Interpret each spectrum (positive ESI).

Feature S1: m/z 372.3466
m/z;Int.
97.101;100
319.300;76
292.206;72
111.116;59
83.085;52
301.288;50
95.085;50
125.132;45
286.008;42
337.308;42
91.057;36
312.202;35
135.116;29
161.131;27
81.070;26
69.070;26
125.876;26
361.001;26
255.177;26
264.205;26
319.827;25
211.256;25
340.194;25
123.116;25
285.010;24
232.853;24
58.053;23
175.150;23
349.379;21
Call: Composition C22H46NO3+; not identified further. Retention time: 583 s.

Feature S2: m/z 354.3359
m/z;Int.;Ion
318.239;100;
97.101;71;C7H13+
336.198;50;
83.085;50;C6H11+
319.300;46;
111.116;45;C8H15+
123.115;43;
309.314;41;C21H41O+ (loss of CH3NO)
109.100;38;C8H13+
149.132;35;C11H17+
337.308;34;C22H41O2+ (loss of NH3)
69.069;32;C5H9+
137.131;29;C10H17+
175.147;28;C13H19+
193.158;22;C13H21O+
153.127;21;C10H17O+
95.085;20;C7H11+
144.116;20;
322.872;18;
112.059;18;
101.086;17;
76.949;17;
174.796;17;
152.192;16;
82.962;16;
Call: Composition C22H44NO2+; not identified further. (p = 0.92). Retention time: 584 s.

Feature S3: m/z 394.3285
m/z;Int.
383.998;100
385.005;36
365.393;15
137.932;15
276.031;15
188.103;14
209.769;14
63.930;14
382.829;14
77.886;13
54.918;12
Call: Composition C22H45NNaO3+; not identified further. Another ion of the same compound would help confirm this. Retention time: 584 s.

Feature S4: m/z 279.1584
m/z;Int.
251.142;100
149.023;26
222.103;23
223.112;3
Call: Composition C16H23O4+; not identified further. This scan alone may not settle the call. Retention time: 589 s.

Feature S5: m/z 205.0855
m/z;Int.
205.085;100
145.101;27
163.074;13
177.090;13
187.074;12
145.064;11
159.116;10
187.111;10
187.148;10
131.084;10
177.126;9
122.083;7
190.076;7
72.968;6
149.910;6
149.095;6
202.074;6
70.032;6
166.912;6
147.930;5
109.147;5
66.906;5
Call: Composition C12H13O3+; not identified further. May be an in-source fragment. Retention time: 591 s.

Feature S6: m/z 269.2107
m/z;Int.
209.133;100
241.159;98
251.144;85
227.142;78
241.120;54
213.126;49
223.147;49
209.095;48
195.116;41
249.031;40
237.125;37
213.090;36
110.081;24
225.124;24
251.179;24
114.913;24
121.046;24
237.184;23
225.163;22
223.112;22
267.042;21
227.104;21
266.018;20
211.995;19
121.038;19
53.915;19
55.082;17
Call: Composition C16H29O3+; not identified further. This scan alone may not settle the call. Retention time: 592 s.

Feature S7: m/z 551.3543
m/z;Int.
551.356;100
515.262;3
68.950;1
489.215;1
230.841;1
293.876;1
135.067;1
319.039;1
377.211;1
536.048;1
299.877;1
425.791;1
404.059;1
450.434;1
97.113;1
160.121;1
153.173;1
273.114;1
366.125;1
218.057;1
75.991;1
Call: Composition C29H52NaO8+; not identified further. Another ion of the same compound would help confirm this. Retention time: 600 s.

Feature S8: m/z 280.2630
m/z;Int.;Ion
263.236;100;C18H31O+ (loss of NH3)
280.262;91;C18H34NO+ (precursor)
245.226;76;C18H29+ (loss of H2O + NH3)
95.085;19;C7H11+
109.101;17;C8H13+
123.116;14;C9H15+
149.132;13;C11H17+
81.069;11;C6H9+
165.163;11;C12H21+
179.179;11;C13H23+
161.132;11;
128.106;11;C7H14NO+
151.148;10;C11H19+
147.116;10;C11H15+
135.116;9;C10H15+
97.101;9;C7H13+
163.148;9;C12H19+
175.148;9;
83.085;9;C6H11+
114.091;9;C6H12NO+
137.132;9;C10H17+
121.101;9;C9H13+
142.122;8;C8H16NO+
133.101;8;C10H13+
189.163;7;
184.169;7;C11H22NO+ (loss of C7H12)
170.153;6;C10H20NO+
156.138;6;C9H18NO+
100.075;6;C5H10NO+
219.210;6;C16H27+ (loss of C2H7NO)
111.116;5;C8H15+
221.226;5;C16H29+ (loss of C2H5NO)
198.185;5;C12H24NO+ (loss of C6H10)
69.070;4;C5H9+
167.142;4;C11H19O+
107.085;4;C8H11+
Call: Likely the lipid FA 18:2 amide (C18H33NO, [M+H]+). (p = 0.74). Retention time: 620 s.

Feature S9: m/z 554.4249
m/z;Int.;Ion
87.044;100;C4H7O2+
85.101;8;C6H13+
71.085;8;C5H11+
133.085;7;C6H13O3+
89.059;6;C4H9O2+
131.070;4;C6H11O3+
57.070;4;
177.111;3;
219.123;2;
111.116;2;
Call: [M+NH4]+ of C28H56O9; a weak lead is CCCCCCCCCCCCOCCOCCOCCOCCOCCOCCOCCOC(C)=O or something close to it. Likely class: Carboxylic acids and derivatives. (p = 0.52). Retention time: 624 s.
Chance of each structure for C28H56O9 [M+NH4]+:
- CCCCCCCCCCCCOCCOCCOCCOCCOCCOCCOCCOC(C)=O, p=0.52
- something else, p=0.48

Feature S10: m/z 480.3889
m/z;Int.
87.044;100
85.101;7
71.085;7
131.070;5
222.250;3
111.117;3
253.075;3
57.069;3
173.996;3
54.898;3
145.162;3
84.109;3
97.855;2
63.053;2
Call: Tentative formulas, best first: C25H54NO7+, score 0.76. Assuming C25H54NO7+: fragments: 131.070 C6H11O3+, 87.044 C4H7O2+, 85.101 C6H13+, 71.085 C5H11+. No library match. Retention time: 639 s.

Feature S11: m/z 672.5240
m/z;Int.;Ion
89.059;100;C4H9O2+
133.086;80;C6H13O3+
177.112;21;C8H17O4+
85.101;20;C6H13+
71.086;16;C5H11+
117.091;13;C6H13O2+
57.070;10;C4H9+
87.044;9;C4H7O2+
377.918;7;
421.131;6;
83.085;6;C6H11+
449.259;6;
547.695;6;
312.835;6;
240.294;6;
185.025;6;
188.076;6;
522.581;6;
258.131;6;
164.145;6;
126.045;5;
Call: [M+NH4]+ of C34H70O11; a weak lead is CCCCCCCCCCCCCCOCCOCCOCCOCCOCCOCCOCCOCCOCCOCCO or something close to it. Likely class: Organooxygen compounds. (p = 0.57). Retention time: 647 s.
Chance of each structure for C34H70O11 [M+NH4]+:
- CCCCCCCCCCCCCCOCCOCCOCCOCCOCCOCCOCCOCCOCCOCCO, p=0.57
- something else, p=0.43

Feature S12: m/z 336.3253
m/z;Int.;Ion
319.299;100;C22H39O+ (loss of NH3)
336.325;75;C22H42NO+ (precursor)
301.288;65;C22H37+ (loss of H2O + NH3)
95.085;26;C7H11+
109.101;26;C8H13+
97.101;21;C7H13+
123.116;18;C9H15+
81.069;18;C6H9+
83.085;15;C6H11+
135.116;15;C10H15+
121.101;13;C9H13+
137.132;13;C10H17+
114.091;13;C6H12NO+
111.116;13;C8H15+
149.132;12;C11H17+
128.107;11;C7H14NO+
161.132;11;C12H17+
320.302;11;
175.148;10;C13H19+
147.116;9;C11H15+
133.101;9;C10H13+
142.122;9;C8H16NO+
156.138;8;C9H18NO+
302.292;8;
100.075;8;C5H10NO+
163.148;8;C12H19+
205.194;7;C15H25+
151.148;7;C11H19+
69.070;7;C5H9+
189.163;7;
221.226;7;C16H29+
235.241;7;C17H31+
170.153;7;C10H20NO+
219.210;6;C16H27+
240.232;6;C15H30NO+ (loss of C7H12)
165.163;6;C12H21+
Call: A weak lead: FA 22:2 amide, C22H41NO, [M+H]+. (p = 0.62). Retention time: 649 s.

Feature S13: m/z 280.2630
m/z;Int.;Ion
280.263;100;C18H34NO+ (precursor)
263.236;90;C18H31O+ (loss of NH3)
245.226;81;C18H29+ (loss of H2O + NH3)
95.085;25;C7H11+
109.101;23;C8H13+
81.069;17;C6H9+
123.116;16;C9H15+
149.132;14;C11H17+
83.085;13;C6H11+
97.101;12;C7H13+
135.116;12;C10H15+
165.163;12;C12H21+
264.240;12;
147.116;12;C11H15+
114.091;12;C6H12NO+
163.148;11;C12H19+
133.101;11;C10H13+
161.132;11;
121.101;11;C9H13+
179.179;11;C13H23+
128.107;11;C7H14NO+
151.148;11;C11H19+
246.229;11;
137.132;10;C10H17+
175.148;10;
221.226;9;C16H29+ (loss of C2H5NO)
142.122;8;C8H16NO+
100.075;7;C5H10NO+
189.163;7;
111.116;7;C8H15+
184.169;7;C11H22NO+ (loss of C7H12)
156.138;6;C9H18NO+
170.154;6;C10H20NO+
69.069;6;C5H9+
119.085;6;C9H11+
219.210;6;C16H27+ (loss of C2H7NO)
Call: A weak lead: FA 18:2 amide, C18H33NO, [M+H]+. (p = 0.65). Retention time: 650 s.

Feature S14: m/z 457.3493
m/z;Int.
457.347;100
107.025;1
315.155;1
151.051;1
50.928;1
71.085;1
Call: Best ion formula, uncertain: C24H50NaO6+. Another ion of the same compound would help confirm this. Retention time: 652 s.

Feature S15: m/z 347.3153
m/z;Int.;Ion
89.059;100;
151.096;33;C6H15O4+
85.101;26;C6H13+
133.085;22;
107.070;16;C4H11O3+
71.085;15;C5H11+
57.070;9;C4H9+
130.086;6;
322.006;6;
109.101;5;C8H13+
121.101;5;C9H13+
95.085;4;C7H11+
279.997;4;
160.176;4;
186.134;4;
70.965;3;
105.878;3;
61.971;3;
56.008;3;
131.974;3;
Call: [M+H]+ of C20H42O4; probably 2-[2-(2-tetradecoxyethoxy)ethoxy]ethanol, CCCCCCCCCCCCCCOCCOCCOCCO or a near isomer. Likely class: Organooxygen compounds. (p = 0.70). Retention time: 654 s.
Chance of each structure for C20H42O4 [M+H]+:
- 2-[2-(2-tetradecoxyethoxy)ethoxy]ethanol, CCCCCCCCCCCCCCOCCOCCOCCO, p=0.70
- something else, p=0.30

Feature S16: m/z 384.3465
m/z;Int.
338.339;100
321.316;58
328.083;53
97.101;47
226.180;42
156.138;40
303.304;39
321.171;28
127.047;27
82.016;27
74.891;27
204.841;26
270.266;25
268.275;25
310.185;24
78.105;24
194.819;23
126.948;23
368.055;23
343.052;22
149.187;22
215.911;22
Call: Likely formula C23H45NO3 ([M+H]+, ion C23H46NO3+). Retention time: 665 s.

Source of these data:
Source given for the study: environmental samples
Acquired on: Q Exactive
Sample metadata: material: deep seawater dissolved organic matter; setting: Eastern Tropical North Pacific, deep water (>500 m)
Data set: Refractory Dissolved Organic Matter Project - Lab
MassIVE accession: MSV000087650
